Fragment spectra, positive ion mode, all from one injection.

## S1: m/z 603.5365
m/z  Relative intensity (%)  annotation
603.5341  100.00  C39H71O4+ (precursor)
95.0859  67.53  C7H11+
81.0704  51.17  C6H9+
123.1170  29.54  C9H15+
109.1013  28.66  C8H13+
67.0549  28.61  C5H7+
71.0862  26.29  C5H11+
217.7565  26.03
85.1017  23.78  C6H13+
83.0861  21.30  C6H11+
Likely formula C39H72O5 ([M+H-H2O]+, ion C39H71O4+). Likely class: Glycerolipids. Retention time: 1823 s.

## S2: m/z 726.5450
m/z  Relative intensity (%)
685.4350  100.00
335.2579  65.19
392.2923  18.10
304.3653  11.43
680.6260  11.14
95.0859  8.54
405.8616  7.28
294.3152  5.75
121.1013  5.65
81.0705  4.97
Tentative composition C41H77NO7P+. This scan alone may not settle the call. Much of the strong signal is not assigned to this ion. Retention time: 1828 s.

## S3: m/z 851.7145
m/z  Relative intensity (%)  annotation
851.7101  100.00  C55H95O6+ (precursor)
595.4706  49.12  C39H63O4+
261.2210  38.43  C18H29O+
573.4872  24.73  C37H65O4+
95.0859  23.67  C7H11+
81.0705  19.04  C6H9+
313.2735  13.67  C19H37O3+
259.2054  12.59  C18H27O+
109.1013  12.52  C8H13+
521.4351  11.87  C36H57O2+
Tentative composition C55H95O6+. Retention time: 1831 s.

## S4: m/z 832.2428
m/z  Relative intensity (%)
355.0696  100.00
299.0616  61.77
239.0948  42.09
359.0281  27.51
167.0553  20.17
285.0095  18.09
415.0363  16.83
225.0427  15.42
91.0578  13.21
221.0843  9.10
Reads as siloxane background ion. Retention time: 1820 s.

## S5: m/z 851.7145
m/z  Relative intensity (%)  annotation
851.7102  100.00  C55H95O6+ (precursor)
595.4709  56.59  C39H63O4+
216.8261  47.31
261.2212  40.92  C18H29O+
573.4870  33.03  C37H65O4+
95.0859  18.68  C7H11+
313.2740  15.71  C19H37O3+
71.0862  14.88  C5H11+
109.1014  14.81  C8H13+
259.2054  14.54  C18H27O+
Tentative composition C55H95O6+. Retention time: 1822 s.

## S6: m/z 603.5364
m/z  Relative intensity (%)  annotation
603.5348  100.00  C39H71O4+ (precursor)
95.0859  60.35  C7H11+
81.0705  54.20  C6H9+
109.1015  41.94  C8H13+
123.1169  35.57  C9H15+
85.1018  27.73  C6H13+
67.0549  27.39  C5H7+
97.1016  23.00  C7H13+
71.0862  21.78  C5H11+
83.0860  18.95  C6H11+
Likely formula C39H72O5 ([M+H-H2O]+, ion C39H71O4+). Likely class: Glycerolipids. Retention time: 1844 s.

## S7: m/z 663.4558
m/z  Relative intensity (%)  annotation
495.2654  100.00  C30H40O4P+
551.3281  64.01  C34H48O4P+
439.2030  20.85  C26H32O4P+
607.3908  17.46  C38H56O4P+ (C4H8 lost)
663.4542  3.70  C42H64O4P+ (precursor)
Likely Tris(2,4-di-tert-butylphenyl)phosphate, CC(C)(C)c1ccc(OP(=O)(Oc2ccc(C(C)(C)C)cc2C(C)(C)C)Oc2ccc(C(C)(C)C)cc2C(C)(C)C)c(C(C)(C)C)c1 (C42H63O4P, [M+H]+). Likely class: Organic phosphoric acids and derivatives. Retention time: 1839 s.
Chance of each structure for C42H63O4P [M+H]+: Tris(2,4-di-tert-butylphenyl)phosphate, CC(C)(C)c1ccc(OP(=O)(Oc2ccc(C(C)(C)C)cc2C(C)(C)C)Oc2ccc(C(C)(C)C)cc2C(C)(C)C)c(C(C)(C)C)c1 (79%) | tris(3,5-ditert-butylphenyl) phosphate, CC(C)(C)c1cc(OP(=O)(Oc2cc(C(C)(C)C)cc(C(C)(C)C)c2)Oc2cc(C(C)(C)C)cc(C(C)(C)C)c2)cc(C(C)(C)C)c1 (4%) | none of these (17%)

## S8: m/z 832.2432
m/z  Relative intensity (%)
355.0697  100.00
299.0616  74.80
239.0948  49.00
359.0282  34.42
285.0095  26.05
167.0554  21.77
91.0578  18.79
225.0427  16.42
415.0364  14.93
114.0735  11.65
Reads as siloxane background ion. Retention time: 1839 s.

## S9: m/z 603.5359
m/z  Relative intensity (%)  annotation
603.5336  100.00  C39H71O4+ (precursor)
81.0705  61.43  C6H9+
95.0859  60.06  C7H11+
109.1013  38.16  C8H13+
123.1170  36.87  C9H15+
216.8296  36.18
216.8229  31.37
85.1017  29.37  C6H13+
67.0549  28.69  C5H7+
71.0861  27.64  C5H11+
Likely formula C39H72O5 ([M+H-H2O]+, ion C39H71O4+). Likely class: Glycerolipids. Retention time: 1803 s.

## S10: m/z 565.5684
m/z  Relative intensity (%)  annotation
214.9747  100.00
310.3103  94.58  C20H40NO+
282.2791  87.01  C18H36NO+
299.3054  41.02  C18H39N2O+
281.2949  36.55  C18H37N2+
214.9818  36.04
327.3370  34.84  C20H43N2O+
309.3264  29.20  C20H41N2+
404.6612  9.83
217.7471  9.49
Tentative composition C36H73N2O2+. Retention time: 1841 s.
Chance of each structure for C36H72N2O2 [M+H]+: N-[2-(hexadecanoylamino)ethyl]octadecanamide, CCCCCCCCCCCCCCCCCC(=O)NCCNC(=O)CCCCCCCCCCCCCCC (35%) | N-[4-(hexadecanoylamino)butyl]hexadecanamide, CCCCCCCCCCCCCCCC(=O)NCCCCNC(=O)CCCCCCCCCCCCCCC (9%) | none of these (56%)

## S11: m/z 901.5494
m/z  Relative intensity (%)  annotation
605.2393  100.00  C35H33N4O6+
623.2488  92.53  C35H35N4O7+
545.2180  50.68  C33H29N4O4+
573.2136  21.68  C34H29N4O5+
563.2287  16.19  C33H31N4O5+
562.2210  12.15  C35H32NO6+
595.2537  11.79  C34H35N4O6+
529.2227  9.94
873.5532  9.06  C54H73N4O6+ (CO lost)
623.4914  8.72
Tentative composition C55H73N4O7+. Retention time: 1807 s.
Chance of each structure for C55H72N4O7 [M+H]+: C=Cc1c(C)c2cc3nc(c4c5[nH]c(cc6nc(cc1[nH]2)C(C=O)=C6CC)c(C)c5C(=O)C4(O)C(=O)OC)C(CCC(=O)OCC=C(C)CCCC(C)CCCC(C)CCCC(C)C)C3C (43%) | none of these (57%)

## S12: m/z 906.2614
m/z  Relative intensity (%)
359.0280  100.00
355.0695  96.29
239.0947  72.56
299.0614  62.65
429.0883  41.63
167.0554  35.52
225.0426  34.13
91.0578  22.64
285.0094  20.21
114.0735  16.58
Reads as siloxane background ion. Retention time: 1806 s.

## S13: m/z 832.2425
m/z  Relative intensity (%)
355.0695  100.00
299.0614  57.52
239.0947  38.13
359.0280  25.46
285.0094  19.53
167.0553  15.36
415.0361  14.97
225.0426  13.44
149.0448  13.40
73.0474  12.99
Reads as siloxane background ion. Retention time: 1793 s.

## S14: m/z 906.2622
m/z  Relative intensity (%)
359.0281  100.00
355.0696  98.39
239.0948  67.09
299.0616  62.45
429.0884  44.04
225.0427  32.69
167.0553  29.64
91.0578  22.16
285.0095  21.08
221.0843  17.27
Reads as siloxane background ion. Retention time: 1824 s.

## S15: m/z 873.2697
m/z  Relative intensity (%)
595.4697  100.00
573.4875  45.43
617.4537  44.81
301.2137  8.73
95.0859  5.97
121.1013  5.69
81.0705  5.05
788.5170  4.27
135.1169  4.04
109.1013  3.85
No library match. No confident formula. Small ions: 121.1013 C9H13+, 95.0859 C7H11+, 81.0705 C6H9+. Retention time: 1818 s.

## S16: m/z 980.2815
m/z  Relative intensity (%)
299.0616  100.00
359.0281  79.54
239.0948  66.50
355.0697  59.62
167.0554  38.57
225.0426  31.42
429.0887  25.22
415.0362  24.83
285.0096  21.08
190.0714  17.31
Reads as siloxane background ion. Retention time: 1820 s.

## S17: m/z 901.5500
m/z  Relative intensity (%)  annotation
623.2492  100.00  C35H35N4O7+
605.2389  73.29  C35H33N4O6+
545.2178  39.58  C33H29N4O4+
214.9597  21.74
573.2125  16.25  C34H29N4O5+
873.5511  15.09  C54H73N4O6+ (CO lost)
563.2282  14.73  C33H31N4O5+
622.2413  12.40  C35H34N4O7+•
595.2543  11.51  C34H35N4O6+
214.9531  8.44
Tentative composition C55H73N4O7+. Retention time: 1815 s.
Chance of each structure for C55H72N4O7 [M+H]+: C=Cc1c(C)c2cc3nc(c4c5[nH]c(cc6nc(cc1[nH]2)C(C=O)=C6CC)c(C)c5C(=O)C4(O)C(=O)OC)C(CCC(=O)OCC=C(C)CCCC(C)CCCC(C)CCCC(C)C)C3C (43%) | none of these (57%)

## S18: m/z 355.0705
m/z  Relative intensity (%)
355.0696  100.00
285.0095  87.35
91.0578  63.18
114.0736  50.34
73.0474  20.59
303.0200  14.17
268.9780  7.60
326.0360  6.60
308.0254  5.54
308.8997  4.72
Reads as siloxane background ion. Retention time: 1792 s.

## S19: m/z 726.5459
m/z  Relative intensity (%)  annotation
685.4354  100.00
335.2580  77.64  C21H35O3+
392.2917  17.64  C20H43NO4P+
681.3911  11.61
81.0704  11.45  C6H9+
95.0859  11.07  C7H11+
109.1014  8.26  C8H13+
83.0860  4.92  C6H11+
271.2325  4.18
67.0549  4.15  C5H7+
Composition C41H77NO7P+; not identified further. Likely class: Glycerophospholipids. Retention time: 1847 s.

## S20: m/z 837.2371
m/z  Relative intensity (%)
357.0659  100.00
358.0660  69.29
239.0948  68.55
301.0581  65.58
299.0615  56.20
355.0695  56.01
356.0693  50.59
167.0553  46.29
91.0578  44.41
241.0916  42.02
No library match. No confident formula. Retention time: 1793 s.

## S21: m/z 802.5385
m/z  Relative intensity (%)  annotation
146.9818  100.00  C2H5NaO4P+
619.4696  88.82
214.9520  48.05
86.0970  26.64  C5H12N+
184.0733  20.65
743.4621  20.34  C41H69NaO8P+ (C3H9N lost)
597.4883  19.67
188.0084  11.17  C4H8NNaO4P+
802.5345  9.45  C44H78NNaO8P+ (precursor)
59.0499  7.10  C3H7O+
Likely formula C44H78NO8P ([M+Na]+, ion C44H78NNaO8P+). Likely class: Glycerophospholipids. Retention time: 1843 s.

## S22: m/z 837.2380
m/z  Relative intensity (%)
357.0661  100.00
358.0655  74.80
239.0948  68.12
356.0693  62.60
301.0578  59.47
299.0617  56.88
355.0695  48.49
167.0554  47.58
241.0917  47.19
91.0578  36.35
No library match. No confident formula. Retention time: 1812 s.

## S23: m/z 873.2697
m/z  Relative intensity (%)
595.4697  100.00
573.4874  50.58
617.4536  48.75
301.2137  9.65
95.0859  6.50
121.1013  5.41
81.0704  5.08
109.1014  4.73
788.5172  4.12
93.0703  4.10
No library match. No confident formula. Small ions: 121.1013 C9H13+, 95.0859 C7H11+, 81.0704 C6H9+. Retention time: 1809 s.

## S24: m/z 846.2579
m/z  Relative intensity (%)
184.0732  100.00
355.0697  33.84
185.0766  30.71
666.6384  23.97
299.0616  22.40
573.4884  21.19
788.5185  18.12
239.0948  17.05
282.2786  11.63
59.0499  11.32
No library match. No confident formula. Small ions: 59.0499 C3H7O+. Retention time: 1808 s.

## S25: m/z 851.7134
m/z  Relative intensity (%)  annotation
851.7101  100.00  C55H95O6+ (precursor)
595.4705  37.23  C39H63O4+
573.4868  29.81  C37H65O4+
261.2213  28.32  C18H29O+
313.2735  19.31  C19H37O3+
259.2054  19.21  C18H27O+
81.0705  16.00  C6H9+
95.0858  14.26  C7H11+
109.1014  11.98  C8H13+
123.1169  11.85  C9H15+
Tentative composition C55H95O6+. Retention time: 1804 s.

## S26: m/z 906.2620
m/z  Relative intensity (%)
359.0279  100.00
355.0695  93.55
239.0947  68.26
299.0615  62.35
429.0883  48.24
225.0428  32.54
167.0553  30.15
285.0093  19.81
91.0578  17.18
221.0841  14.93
Reads as siloxane background ion. Retention time: 1815 s.

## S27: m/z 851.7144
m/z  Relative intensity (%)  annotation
851.7095  100.00  C55H95O6+ (precursor)
595.4709  52.49  C39H63O4+
261.2213  47.90  C18H29O+
573.4878  29.27  C37H65O4+
259.2057  23.51  C18H27O+
95.0859  21.89  C7H11+
313.2740  19.41  C19H37O3+
109.1014  17.47  C8H13+
81.0704  15.31  C6H9+
135.1169  13.57  C10H15+
Tentative composition C55H95O6+. Retention time: 1812 s.

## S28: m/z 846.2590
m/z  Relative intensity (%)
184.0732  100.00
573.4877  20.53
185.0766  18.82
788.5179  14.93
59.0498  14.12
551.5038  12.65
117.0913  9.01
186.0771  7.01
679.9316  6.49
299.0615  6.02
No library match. No confident formula. Small ions: 117.0913 C6H13O2+, 59.0498 C3H7O+. Retention time: 1837 s.

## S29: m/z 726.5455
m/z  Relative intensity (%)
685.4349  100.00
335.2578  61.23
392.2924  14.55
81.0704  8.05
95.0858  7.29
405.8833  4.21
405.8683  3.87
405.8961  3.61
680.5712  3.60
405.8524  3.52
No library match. No confident formula. Small ions: 95.0858 C7H11+, 81.0704 C6H9+. Retention time: 1838 s.

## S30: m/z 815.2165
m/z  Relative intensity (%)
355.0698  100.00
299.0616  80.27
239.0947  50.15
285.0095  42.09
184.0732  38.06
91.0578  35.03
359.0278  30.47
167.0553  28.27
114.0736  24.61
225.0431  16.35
Reads as siloxane background ion. Retention time: 1792 s.

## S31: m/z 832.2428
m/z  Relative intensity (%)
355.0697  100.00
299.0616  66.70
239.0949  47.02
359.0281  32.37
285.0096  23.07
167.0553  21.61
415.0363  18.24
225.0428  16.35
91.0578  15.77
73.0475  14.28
Reads as siloxane background ion. Retention time: 1811 s.

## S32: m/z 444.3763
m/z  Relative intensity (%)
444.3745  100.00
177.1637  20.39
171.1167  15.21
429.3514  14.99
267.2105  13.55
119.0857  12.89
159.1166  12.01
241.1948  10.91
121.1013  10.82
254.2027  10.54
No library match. No confident formula. Small ions: 171.1167 C13H15+, 159.1166 C12H15+, 121.1013 C9H13+, 119.0857 C9H11+. Retention time: 1839 s.

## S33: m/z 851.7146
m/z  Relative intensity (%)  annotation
851.7103  100.00  C55H95O6+ (precursor)
595.4709  34.30  C39H63O4+
261.2211  32.62  C18H29O+
573.4875  23.43  C37H65O4+
95.0859  19.09  C7H11+
217.9145  19.02
313.2732  14.48  C19H37O3+
109.1014  13.43  C8H13+
81.0704  12.62  C6H9+
521.4348  12.33  C36H57O2+
Tentative composition C55H95O6+. Retention time: 1840 s.

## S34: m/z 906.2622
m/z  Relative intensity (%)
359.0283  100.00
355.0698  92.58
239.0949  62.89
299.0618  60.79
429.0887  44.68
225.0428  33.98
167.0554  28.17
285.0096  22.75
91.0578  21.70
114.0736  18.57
Reads as siloxane background ion. Retention time: 1842 s.

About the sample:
Species: Euploea core
MS platform: Q Exactive
Study design: Untargeted metabolomics of a gut segment (midgut, MG1) from the butterfly Euploea core.
Study: Euploeacore ECMG1gutsegment untargeted mzxml
Accession: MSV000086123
